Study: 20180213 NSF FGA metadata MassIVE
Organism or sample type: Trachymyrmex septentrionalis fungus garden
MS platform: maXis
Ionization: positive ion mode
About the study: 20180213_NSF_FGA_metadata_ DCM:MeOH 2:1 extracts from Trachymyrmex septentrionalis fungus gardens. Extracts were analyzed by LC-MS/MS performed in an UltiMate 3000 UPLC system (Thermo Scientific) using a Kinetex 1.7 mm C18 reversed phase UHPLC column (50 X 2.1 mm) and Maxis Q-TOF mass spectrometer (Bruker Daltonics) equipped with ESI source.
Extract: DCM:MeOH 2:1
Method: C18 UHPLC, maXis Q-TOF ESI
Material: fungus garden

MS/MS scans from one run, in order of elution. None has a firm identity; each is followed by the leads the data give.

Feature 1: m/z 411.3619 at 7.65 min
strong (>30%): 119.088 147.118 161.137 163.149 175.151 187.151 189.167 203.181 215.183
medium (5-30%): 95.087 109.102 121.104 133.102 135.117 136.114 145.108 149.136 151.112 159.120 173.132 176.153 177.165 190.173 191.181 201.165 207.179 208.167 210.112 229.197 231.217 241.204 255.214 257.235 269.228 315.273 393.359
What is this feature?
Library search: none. No confident formula. Small ions: 173.132 C13H17+, 135.117 C10H15+, 109.102 C8H13+.

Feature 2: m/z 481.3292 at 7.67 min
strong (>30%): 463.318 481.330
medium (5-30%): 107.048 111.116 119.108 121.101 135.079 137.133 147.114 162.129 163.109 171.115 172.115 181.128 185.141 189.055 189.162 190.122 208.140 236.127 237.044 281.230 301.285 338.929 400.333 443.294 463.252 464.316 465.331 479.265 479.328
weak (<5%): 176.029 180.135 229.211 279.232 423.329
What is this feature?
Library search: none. No confident formula. Precursor loses H2O to 463.318. Small ions: 137.133 C10H17+, 121.101 C9H13+, 119.108 C6H15O2+, 111.116 C8H15+.

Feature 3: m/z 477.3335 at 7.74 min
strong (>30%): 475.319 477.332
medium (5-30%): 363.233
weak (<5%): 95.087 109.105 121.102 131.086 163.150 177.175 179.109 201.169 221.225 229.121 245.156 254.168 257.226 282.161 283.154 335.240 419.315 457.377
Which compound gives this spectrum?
Ion formula C30H46NaO3+; adduct and structure open. This ion alone may not settle the call.

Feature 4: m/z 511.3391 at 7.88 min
strong (>30%): 435.324 511.339 [C30H48NaO5+ precursor]
medium (5-30%): 171.125 436.329 493.331 [C30H46NaO4+ loss of H2O] 509.320
weak (<5%): 107.088 109.073 121.102 138.984 159.113 169.102 [C13H13+] 175.157 190.139 194.933 195.058 200.099 201.168 211.123 215.113 217.164 225.191 259.136 259.203 286.179 301.247 [C19H34NaO+] 371.794 371.820 389.350 439.321 443.298 451.328 462.307 471.338 475.307 479.306
Which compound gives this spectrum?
Ion formula probably C30H48NaO5+.

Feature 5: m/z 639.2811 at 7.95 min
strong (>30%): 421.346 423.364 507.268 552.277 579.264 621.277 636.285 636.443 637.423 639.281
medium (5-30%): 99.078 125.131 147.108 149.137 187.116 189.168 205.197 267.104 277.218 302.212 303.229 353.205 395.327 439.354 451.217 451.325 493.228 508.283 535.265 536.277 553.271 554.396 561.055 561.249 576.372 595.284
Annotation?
Ion formula probably C36H39N4O7+.

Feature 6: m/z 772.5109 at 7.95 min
strong (>30%): 184.074 597.490 [C39H65O4+ loss of C2H10NO6P] 598.485
medium (5-30%): 109.101 [C8H13+] 133.102 [C10H13+] 137.064 137.132 [C10H17+] 159.111 166.161 195.003 199.143 263.251 267.202 278.116 296.130 [C18H18NO3+] 300.201 304.270 318.146 337.278 352.158 353.158 [C18H25O7+] 365.155 367.281 [C22H39O4+] 406.254 [C30H32N+] 411.372 453.340 491.367 [C30H52O3P+] 516.307 [C26H47NO7P+] 531.417 [C30H60O5P+] 602.442 614.481 632.487 [C38H66NO6+ loss of C3H9O4P] 699.505 728.489 [C39H71NO9P+ loss of C2H4O] 769.481 769.526
What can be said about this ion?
Likely the lipid PS 35:3 (C41H74NO10P, [M+H]+).

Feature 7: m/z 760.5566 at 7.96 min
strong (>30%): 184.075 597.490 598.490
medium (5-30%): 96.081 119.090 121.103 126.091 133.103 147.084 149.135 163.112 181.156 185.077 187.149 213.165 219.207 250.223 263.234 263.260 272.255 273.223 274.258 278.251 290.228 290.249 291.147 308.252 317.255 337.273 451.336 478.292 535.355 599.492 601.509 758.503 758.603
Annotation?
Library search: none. No confident formula. Small ions: 96.081 C6H10N+.

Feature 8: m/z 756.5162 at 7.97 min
strong (>30%): 184.075 [C12H10NO+] 597.486 598.493 [C35H69NO4P+ loss of C6H6O5]
medium (5-30%): 95.089 121.101 [C9H13+] 130.085 [C6H12NO2+] 131.080 133.103 138.093 145.102 [C11H13+] 149.135 157.101 [C12H13+] 161.130 163.112 [C11H15O+] 173.132 [C13H17+] 174.136 183.125 197.129 [C8H22O3P+] 219.132 233.147 261.225 262.219 290.248 [C19H32NO+] 292.263 [C19H34NO+] 295.156 304.259 317.257 337.285 378.302 [C23H40NO3+] 423.306 [C25H43O5+] 449.274 599.487 614.485 [C35H69NO5P+ loss of C6H6O4] 617.573 753.486 756.506
What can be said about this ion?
Tentatively the lipid PE 36:4;O (C41H74NO9P, [M+H]+).

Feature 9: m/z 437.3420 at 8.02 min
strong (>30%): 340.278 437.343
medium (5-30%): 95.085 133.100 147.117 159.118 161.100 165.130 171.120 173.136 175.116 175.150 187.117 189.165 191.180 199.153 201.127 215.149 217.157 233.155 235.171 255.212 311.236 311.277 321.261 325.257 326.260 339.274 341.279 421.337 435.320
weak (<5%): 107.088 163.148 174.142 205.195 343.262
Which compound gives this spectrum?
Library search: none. No confident formula. Small ions: 147.117 C11H15+, 95.085 C7H11+.

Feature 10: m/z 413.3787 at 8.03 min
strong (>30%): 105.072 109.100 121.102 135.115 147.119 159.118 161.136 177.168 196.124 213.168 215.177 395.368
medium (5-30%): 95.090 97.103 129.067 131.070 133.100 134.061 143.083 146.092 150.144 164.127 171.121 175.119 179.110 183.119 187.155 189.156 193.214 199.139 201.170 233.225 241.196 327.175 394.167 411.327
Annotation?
Ion formula C29H49O+; adduct and structure open. Some main peaks are unassigned, so the spectrum may be mixed.

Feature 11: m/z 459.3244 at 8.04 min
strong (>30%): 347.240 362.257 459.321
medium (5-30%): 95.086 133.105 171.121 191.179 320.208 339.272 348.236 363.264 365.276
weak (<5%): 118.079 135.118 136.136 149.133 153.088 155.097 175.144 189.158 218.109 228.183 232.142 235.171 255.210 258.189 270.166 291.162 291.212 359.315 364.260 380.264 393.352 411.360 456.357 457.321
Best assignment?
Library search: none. Formula candidates: C24H47N2O4S+, score 0.09. Small ions: 95.086 C7H11+.

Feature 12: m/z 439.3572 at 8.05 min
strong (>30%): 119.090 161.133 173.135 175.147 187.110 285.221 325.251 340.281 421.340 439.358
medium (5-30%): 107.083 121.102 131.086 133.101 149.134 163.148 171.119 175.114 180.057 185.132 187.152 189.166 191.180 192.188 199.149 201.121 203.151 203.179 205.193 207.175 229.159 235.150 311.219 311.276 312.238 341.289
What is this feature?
Ion formula C30H47O2+; adduct and structure open.

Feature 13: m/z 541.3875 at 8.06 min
strong (>30%): 423.363 [C30H47O+ loss of C4H6O4] 424.364
medium (5-30%): 97.101 [C7H13+] 107.087 [C8H11+] 121.102 [C9H13+] 137.134 147.117 [C11H15+] 149.097 [C10H13O+] 159.119 173.140 189.165 [C14H21+] 199.150 215.182 217.158 [C15H21O+] 217.196 [C16H25+] 233.187 241.195 [C18H25+] 267.219 269.226 [C20H29+] 285.222 [C20H29O+] 309.256 [C23H33+] 327.277 335.186 [C19H27O5+] 339.265 [C24H35O+] 355.302 [C25H39O+ loss of C9H14O4] 405.349 [C30H45+ loss of C4H8O5] 425.365
weak (<5%): 95.085 [C7H11+] 135.120 163.150 175.109 177.169 197.130 286.224 367.297 [C26H39O+ loss of C8H14O4] 539.393
Identity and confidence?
Ion formula probably C34H53O5+.

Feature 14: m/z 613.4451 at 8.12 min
strong (>30%): 175.148 [C13H19+] 421.349 422.351 439.362
medium (5-30%): 95.090 107.081 109.103 123.121 133.104 135.117 [C10H15+] 161.136 176.155 189.166 191.180 [C14H23+] 199.146 [C15H19+] 203.145 207.169 227.117 241.195 [C18H25+] 261.222 [C18H29O+] 269.231 283.161 313.262 315.232 [C21H31O2+] 327.271 366.284 397.357 403.343 [C23H47O5+] 421.429 423.364 [C30H47O+ loss of C8H14O5] 424.372 425.360 [C26H49O4+ loss of C12H12O2] 437.327 [C26H45O5+ loss of C12H16O] 438.351 440.365 595.437 [C38H59O5+ loss of H2O]
Annotation?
Ion formula probably C38H61O6+.
Chance of each structure for C38H60O6 [M+H]+: CCC(C)(CC(=O)O)CC(=O)OC1CCC2(C)C(CCC3(C)C2CC=C2C4CC(C)(C)CCC4(C(=O)O)CCC23C)C1(C)C (13%); C=C(C)C1CCC2(C(=O)OCC3COC(C)(C)O3)CCC3(C)C(CCC4C5(C)CCC(OC(C)=O)C(C)(C)C5CCC43C)C12 (4%); something else (83%)

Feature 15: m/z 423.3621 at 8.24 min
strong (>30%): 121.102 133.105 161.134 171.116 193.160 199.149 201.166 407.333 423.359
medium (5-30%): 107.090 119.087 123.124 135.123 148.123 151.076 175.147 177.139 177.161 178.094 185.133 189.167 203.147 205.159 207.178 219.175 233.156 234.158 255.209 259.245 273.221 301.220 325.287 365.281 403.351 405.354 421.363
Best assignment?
Ion formula probably C30H47O+. Some main peaks are unassigned, so the spectrum may be mixed.
